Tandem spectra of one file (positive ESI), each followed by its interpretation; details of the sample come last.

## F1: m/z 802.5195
main peaks [over 25%]: 70.0655 [C4H8N+], 110.0713 [C5H8N3+], 183.1492 [C10H19N2O+], 223.1556 [C11H19N4O+], 342.2388 [C17H32N3O4+], 211.1444 [C11H19N2O2+], 251.1502 [C12H19N4O2+] | other peaks [up to 25%]: 86.0966 [C5H12N+], 178.1337 [C10H16N3+], 252.1534
Annotation?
[M+H]+ of C40H67N9O8; a weak lead is CC(C)CC(NC(=O)C(CC(C)C)NC(=O)C1CCCN1C(=O)C(CC(C)C)NC(=O)C1CCCN1C(=O)C(CC(C)C)NC(=O)C(N)Cc1cnc[nH]1)C(=O)O or something close to it. Estimated probability 0.50. RT 187 s.

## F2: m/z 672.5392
main peaks [over 25%]: 227.1279 [C12H19O4+], 125.0962 [C8H13O+], 57.0704 [C4H9+], 97.1013 [C7H13+], 83.0858 [C6H11+], 81.0701 [C6H9+], 95.0856 [C7H11+], 67.0547 [C5H7+], 85.1014 [C6H13+], 189.1123 [C9H17O4+]
Best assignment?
Ion formula probably C38H74NO8+. RT 455 s.

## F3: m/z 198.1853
main peaks [over 25%]: 170.1778, 163.1482 [C12H19+], 83.0857 [C6H11+], 198.1852 [C12H24NO+ precursor], 97.1012 [C7H13+], 128.1071 [C7H14NO+], 141.1387, 100.0757 [C5H10NO+], 86.0602 [C4H8NO+], 81.0701 [C6H9+]
Annotation?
Ion C12H24NO+, likely [M+H]+ of C12H23NO; structure open. Estimated probability 0.82. RT 402 s.

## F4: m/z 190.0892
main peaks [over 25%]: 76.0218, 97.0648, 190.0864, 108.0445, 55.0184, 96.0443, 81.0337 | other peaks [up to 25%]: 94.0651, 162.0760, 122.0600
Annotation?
Fragments with one fitting formula: 97.0648 C6H9O+. Tentative formulas, best first: C8H16NO2S+ (65% of fragment height). RT 42 s.

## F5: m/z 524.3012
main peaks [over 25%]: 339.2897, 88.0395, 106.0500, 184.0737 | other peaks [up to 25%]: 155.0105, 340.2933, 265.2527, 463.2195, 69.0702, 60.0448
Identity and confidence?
Fragments with one fitting formula: 106.0500 C3H8NO3+, 88.0395 C3H6NO2+, 69.0702 C5H9+, 60.0448 C2H6NO+. RT 307 s.

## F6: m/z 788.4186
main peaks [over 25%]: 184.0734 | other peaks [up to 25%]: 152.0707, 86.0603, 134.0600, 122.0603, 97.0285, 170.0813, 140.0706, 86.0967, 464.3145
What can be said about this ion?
Fragments with one fitting formula: 170.0813 C8H12NO3+, 152.0707 C8H10NO2+, 140.0706 C7H10NO2+, 122.0603 C7H8NO+, 97.0285 C5H5O2+, 86.0967 C5H12N+, 86.0603 C4H8NO+. RT 296 s.

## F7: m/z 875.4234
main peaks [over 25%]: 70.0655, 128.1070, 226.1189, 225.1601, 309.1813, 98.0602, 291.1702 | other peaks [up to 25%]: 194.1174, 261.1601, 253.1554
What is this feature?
Fragments with one fitting formula: 128.1070 C7H14NO+, 98.0602 C5H8NO+, 70.0655 C4H8N+. RT 79 s.

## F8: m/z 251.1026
main peaks [over 25%]: 251.1024 [C12H15N2O4+ precursor] | other peaks [up to 25%]: 233.0922 [C12H13N2O3+], 173.0711 [C10H9N2O+], 59.0496 [C3H7O+], 215.0818 [C12H11N2O2+], 160.0757 [C10H10NO+], 79.9681, 234.0650, 153.1276, 225.2413
What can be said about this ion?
Ion formula probably C12H15N2O4+. Estimated probability 0.74. RT 282 s.
Chance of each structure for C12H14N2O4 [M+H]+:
  2-(furan-2-yl)-6-(2S,3S,4-trihydroxybutyl)pyrazine, OCC(O)C(O)Cc1cncc(-c2ccco2)n1 0.21
  OCC(O)C(O)C(O)c1cnc2ccccc2n1 0.15
  2-(furan-2-yl)-5-(2S,3S,4-trihydroxybutyl)pyrazine, OCC(O)C(O)Cc1cnc(-c2ccco2)cn1 0.12
  none of these 0.52

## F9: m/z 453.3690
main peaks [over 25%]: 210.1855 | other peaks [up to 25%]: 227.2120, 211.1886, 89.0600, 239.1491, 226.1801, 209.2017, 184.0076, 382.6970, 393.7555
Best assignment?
Tentative formulas, best first: C26H49N2O4+ (59% of fragment height). The first would be C26H48N2O4 as [M+H]+. Under C26H49N2O4+: peaks explained: 227.2120 C13H27N2O+, 226.1801 C13H24NO2+, 210.1855 C13H24NO+, 209.2017 C13H25N2+. RT 265 s.

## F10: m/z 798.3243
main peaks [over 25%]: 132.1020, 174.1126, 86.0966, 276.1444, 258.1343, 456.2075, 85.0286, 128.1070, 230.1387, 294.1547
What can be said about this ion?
Fragments with one fitting formula: 174.1126 C8H16NO3+, 132.1020 C6H14NO2+, 128.1070 C7H14NO+, 86.0966 C5H12N+, 85.0286 C4H5O2+. RT 24 s.

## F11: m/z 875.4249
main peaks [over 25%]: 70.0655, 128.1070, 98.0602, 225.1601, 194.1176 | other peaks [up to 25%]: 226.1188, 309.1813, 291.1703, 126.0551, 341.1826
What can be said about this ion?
Fragments with one fitting formula: 128.1070 C7H14NO+, 126.0551 C6H8NO2+, 98.0602 C5H8NO+, 70.0655 C4H8N+. RT 138 s.

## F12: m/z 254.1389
main peaks [over 25%]: 219.1018 [C13H15O3+], 191.1067 [C12H15O2+], 254.1388 [C13H20NO4+ precursor] | other peaks [up to 25%]: 163.0754 [C10H11O2+], 220.1049, 145.1012 [C11H13+], 192.1100, 173.0963 [C12H13O+], 85.0286 [C4H5O2+], 91.0389 [C3H7O3+]
Annotation?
[M+NH4]+ of C13H16O4, probably Ibuprofen carboxy acid, CC(Cc1ccc(C(C)C(=O)O)cc1)C(=O)O. Class: Phenylpropanoic acids. Estimated probability 0.90. RT 199 s.
Chance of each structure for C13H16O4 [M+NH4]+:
  Ibuprofen carboxy acid, CC(Cc1ccc(C(C)C(=O)O)cc1)C(=O)O 0.90
  none of these 0.10

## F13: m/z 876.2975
main peaks [over 25%]: 192.0244, 365.1058 [C12H22NaO11+] | other peaks [up to 25%]: 225.0346, 190.9929, 135.0028, 104.9925, 116.9922, 840.5527, 193.0271, 267.0454
Identity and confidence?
[M+Na]+ of C32H55NO25; a weak lead is CC(=O)NC1C(OC2C(O)C(CO)OC(OC3C(CO)OC(OC4OC(C)C(O)C(O)C4O)C(O)C3O)C2O)OC(CO)C(O)C1OC1OC(CO)C(O)C(O)C1O or something close to it. Class: Organooxygen compounds. This ion alone may not settle the call. Estimated probability 0.52. RT 14 s.

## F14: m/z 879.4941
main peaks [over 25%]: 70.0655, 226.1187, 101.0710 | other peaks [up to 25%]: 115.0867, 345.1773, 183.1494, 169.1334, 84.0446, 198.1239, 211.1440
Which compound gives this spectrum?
Fragments with one fitting formula: 169.1334 C9H17N2O+, 115.0867 C5H11N2O+, 101.0710 C4H9N2O+, 84.0446 C4H6NO+, 70.0655 C4H8N+. RT 131 s.

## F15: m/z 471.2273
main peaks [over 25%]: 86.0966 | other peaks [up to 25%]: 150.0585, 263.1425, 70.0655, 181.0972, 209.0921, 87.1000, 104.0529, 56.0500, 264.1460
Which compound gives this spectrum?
Fragments with one fitting formula: 86.0966 C5H12N+, 70.0655 C4H8N+. Tentative formulas, best first: C21H35N4O6S+ (82% of fragment height). RT 149 s.

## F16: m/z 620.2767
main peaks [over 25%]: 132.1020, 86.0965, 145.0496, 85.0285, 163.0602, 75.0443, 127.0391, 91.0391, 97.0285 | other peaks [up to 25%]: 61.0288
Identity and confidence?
Fragments with one fitting formula: 163.0602 C6H11O5+, 145.0496 C6H9O4+, 132.1020 C6H14NO2+, 127.0391 C6H7O3+, 97.0285 C5H5O2+, 91.0391 C3H7O3+, 86.0965 C5H12N+, 85.0285 C4H5O2+, 75.0443 C3H7O2+, 61.0288 C2H5O2+. RT 21 s.

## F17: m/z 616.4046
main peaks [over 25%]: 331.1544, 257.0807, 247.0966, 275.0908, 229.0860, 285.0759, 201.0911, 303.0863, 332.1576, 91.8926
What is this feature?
Unknown. RT 404 s.

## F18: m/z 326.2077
main peaks [over 25%]: 70.0655 [C4H8N+], 213.1234 [C10H17N2O3+], 183.1493 [C10H19N2O+], 211.1442 [C11H19N2O2+] | other peaks [up to 25%]: 86.0966 [C5H12N+], 116.0707 [C5H10NO2+], 85.0286 [C4H5O2+], 91.0391 [C3H7O3+], 326.2077 [C16H28N3O4+ precursor], 214.1271
Best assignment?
[M+H]+ of C16H27N3O4; a weak lead is Ile-Pro-Pro, CCC(C)C(N)C(=O)N1CCCC1C(=O)N1CCCC1C(=O)O or something close to it. Class: Polypeptides. Estimated probability 0.52. RT 57 s.
Chance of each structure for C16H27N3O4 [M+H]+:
  Ile-Pro-Pro, CCC(C)C(N)C(=O)N1CCCC1C(=O)N1CCCC1C(=O)O 0.45
  Leu-Pro-Pro, CC(C)CC(N)C(=O)N1CCCC1C(=O)N1CCCC1C(=O)O 0.13
  none of these 0.42

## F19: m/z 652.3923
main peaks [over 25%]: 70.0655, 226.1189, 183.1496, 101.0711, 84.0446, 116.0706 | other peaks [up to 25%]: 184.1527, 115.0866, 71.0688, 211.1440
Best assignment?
Fragments with one fitting formula: 116.0706 C5H10NO2+, 115.0866 C5H11N2O+, 101.0711 C4H9N2O+, 84.0446 C4H6NO+, 70.0655 C4H8N+. Tentative formulas, best first: C32H54N5O9+ (76% of fragment height). RT 134 s.

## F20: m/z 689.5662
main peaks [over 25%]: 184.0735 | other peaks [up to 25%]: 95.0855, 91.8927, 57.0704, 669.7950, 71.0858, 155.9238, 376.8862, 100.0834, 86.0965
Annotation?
Fragments with one fitting formula: 95.0855 C7H11+, 86.0965 C5H12N+, 71.0858 C5H11+, 57.0704 C4H9+. RT 406 s.

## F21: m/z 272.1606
main peaks [over 25%]: 227.1029 [C10H15N2O4+], 116.0707 [C5H10NO2+] | other peaks [up to 25%]: 84.0447 [C4H6NO+], 209.0921 [C10H13N2O3+], 70.0655 [C4H8N+], 228.1059, 181.0972 [C9H13N2O2+], 140.0165, 91.8927, 192.9105
What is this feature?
Ion formula probably C12H22N3O4+. Estimated probability 0.59. RT 32 s.

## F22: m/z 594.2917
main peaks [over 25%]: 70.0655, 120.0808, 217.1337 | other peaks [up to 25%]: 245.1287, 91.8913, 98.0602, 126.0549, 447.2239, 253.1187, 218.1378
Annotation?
Fragments with one fitting formula: 126.0549 C6H8NO2+, 120.0808 C8H10N+, 98.0602 C5H8NO+, 70.0655 C4H8N+. RT 175 s.

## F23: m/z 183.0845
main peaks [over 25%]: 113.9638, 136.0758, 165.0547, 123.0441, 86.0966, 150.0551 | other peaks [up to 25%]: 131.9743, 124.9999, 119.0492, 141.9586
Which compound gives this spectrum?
Ion formula probably C9H12NO3+. The selected precursor is its M+1 isotope peak. RT 22 s.

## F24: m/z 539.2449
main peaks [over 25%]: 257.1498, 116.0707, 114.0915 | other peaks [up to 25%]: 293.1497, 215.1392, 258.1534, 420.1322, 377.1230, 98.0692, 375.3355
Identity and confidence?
Losses from the precursor: C12H20O10 to 215.1392. Fragments with one fitting formula: 116.0707 C5H10NO2+, 114.0915 C6H12NO+. RT 69 s.

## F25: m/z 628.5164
main peaks [over 25%]: 109.1013 [C8H13+], 411.3111 [C24H43O5+], 67.0547 [C5H7+], 95.0856 [C7H11+], 57.0704 [C4H9+], 439.3757, 71.0859 [C5H11+], 439.3421 [C26H47O5+], 85.1014 [C6H13+] | other peaks [up to 25%]: 81.0701 [C6H9+]
Annotation?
Ion formula probably C36H70NO7+. RT 447 s.

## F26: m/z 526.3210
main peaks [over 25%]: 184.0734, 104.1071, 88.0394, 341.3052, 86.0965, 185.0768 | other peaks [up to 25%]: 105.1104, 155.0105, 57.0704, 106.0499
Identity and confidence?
Fragments with one fitting formula: 106.0499 C3H8NO3+, 104.1071 C5H14NO+, 88.0394 C3H6NO2+, 86.0965 C5H12N+, 57.0704 C4H9+. RT 336 s.

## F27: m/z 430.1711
main peaks [over 25%]: 191.1067 [C12H15O2+] | other peaks [up to 25%]: 219.1017 [C13H15O3+], 173.0962 [C12H13O+], 192.1100, 141.0183 [C6H5O4+], 145.1013 [C11H13+], 395.1337 [C19H23O9+], 159.0289, 85.0285, 377.1235
Identity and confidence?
[M+NH4]+ of C19H24O10; a weak lead is CC(Cc1ccc(C(C)C(=O)OC2OC(C(=O)O)C(O)C(O)C2O)cc1)C(=O)O or something close to it. Estimated probability 0.50. RT 173 s.
Chance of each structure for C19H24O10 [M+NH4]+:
  CC(Cc1ccc(C(C)C(=O)OC2OC(C(=O)O)C(O)C(O)C2O)cc1)C(=O)O 0.17
  none of these 0.83

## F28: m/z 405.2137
main peaks [over 25%]: 141.1023 [C7H13N2O+], 86.0966 [C5H12N+], 159.0917 [C10H11N2+], 300.1719, 187.0868 [C11H11N2O+], 272.1760 [C16H22N3O+] | other peaks [up to 25%]: 132.0808 [C9H10N+], 275.1026 [C14H15N2O4+], 130.0651 [C9H8N+], 91.8919
What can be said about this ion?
[M+H]+ of C20H28N4O5; a weak lead is CCC(C)C(N)C(=O)NC(Cc1c[nH]c2ccccc12)C(=O)NC(CO)C(=O)O or something close to it. Class: Polypeptides. Estimated probability 0.52. RT 161 s.
Chance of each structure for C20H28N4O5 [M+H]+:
  CC(C)CC(N)C(=O)NC(Cc1c[nH]c2ccccc12)C(=O)NC(CO)C(=O)O 0.08
  CCC(C)C(N)C(=O)NC(Cc1c[nH]c2ccccc12)C(=O)NC(CO)C(=O)O 0.04
  none of these 0.88

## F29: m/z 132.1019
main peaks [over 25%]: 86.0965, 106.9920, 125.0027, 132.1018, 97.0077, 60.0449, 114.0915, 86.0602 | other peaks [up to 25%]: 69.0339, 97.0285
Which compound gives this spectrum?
Ion C6H14NO2+, likely [M+H]+ of C6H13NO2; structure open. RT 544 s.

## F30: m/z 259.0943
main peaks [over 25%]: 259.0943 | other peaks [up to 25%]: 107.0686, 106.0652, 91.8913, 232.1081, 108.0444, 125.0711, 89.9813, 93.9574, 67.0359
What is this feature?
Composition C13H16NaO4+; not identified further. This ion alone may not settle the call. RT 200 s.

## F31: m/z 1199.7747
main peaks [over 25%]: 219.1744 [C15H23O+ (piece *Cc1cc(C(C)(C)C)c(O)c(C(C)(C)C)c1)], 220.1778 | other peaks [up to 25%]: 218.2609, 613.8536, 339.0705 [C15H15O9+], 90.9922, 93.0085, 138.8741, 370.1805, 395.3990
Best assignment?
[M+Na]+ of C73H108O12, probably Antioxidant 1010, CC(C)(C)c1cc(CCC(=O)OCC(COC(=O)CCc2cc(C(C)(C)C)c(O)c(C(C)(C)C)c2)(COC(=O)CCc2cc(C(C)(C)C)c(O)c(C(C)(C)C)c2)COC(=O)CCc2cc(C(C)(C)C)c(O)c(C(C)(C)C)c2)cc(C(C)(C)C)c1O. A better scan would help confirm this. Estimated probability 0.88. RT 420 s.
Chance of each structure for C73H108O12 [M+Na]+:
  Antioxidant 1010, CC(C)(C)c1cc(CCC(=O)OCC(COC(=O)CCc2cc(C(C)(C)C)c(O)c(C(C)(C)C)c2)(COC(=O)CCc2cc(C(C)(C)C)c(O)c(C(C)(C)C)c2)COC(=O)CCc2cc(C(C)(C)C)c(O)c(C(C)(C)C)c2)cc(C(C)(C)C)c1O 0.88
  none of these 0.12

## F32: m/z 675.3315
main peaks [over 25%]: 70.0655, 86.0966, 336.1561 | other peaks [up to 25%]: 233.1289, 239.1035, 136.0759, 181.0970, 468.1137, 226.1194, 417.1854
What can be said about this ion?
Fragments with one fitting formula: 136.0759 C8H10NO+, 86.0966 C5H12N+, 70.0655 C4H8N+. RT 142 s.

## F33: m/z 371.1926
main peaks [over 25%]: 147.0764 [C5H11N2O3+], 130.0500 [C5H8NO3+], 247.1189, 84.0445 [C4H6NO+], 86.0965 [C5H12N+], 197.1285 [C10H17N2O2+] | other peaks [up to 25%]: 101.0712 [C4H9N2O+], 102.0551 [C4H8NO2+], 90.9766, 252.9791
Identity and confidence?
Ion C16H27N4O6+, likely [M+H]+ of C16H26N4O6; structure open. Class: Carboxylic acids and derivatives. Estimated probability 0.77. RT 73 s.
Chance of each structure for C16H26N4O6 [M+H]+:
  CC(C)CC(NC(=O)C1CCC(=O)N1)C(=O)NC(CCC(N)=O)C(=O)O (in silico) 0.07
  CCC(C)C(NC(=O)C1CCC(=O)N1)C(=O)NC(CCC(N)=O)C(=O)O (in silico) 0.05
  none of these 0.88

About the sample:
Species: Homo sapiens
Instrument: Q Exactive
Study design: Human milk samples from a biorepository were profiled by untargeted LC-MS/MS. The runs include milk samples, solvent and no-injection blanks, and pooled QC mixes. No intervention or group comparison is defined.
Run details: material: human milk
Accession: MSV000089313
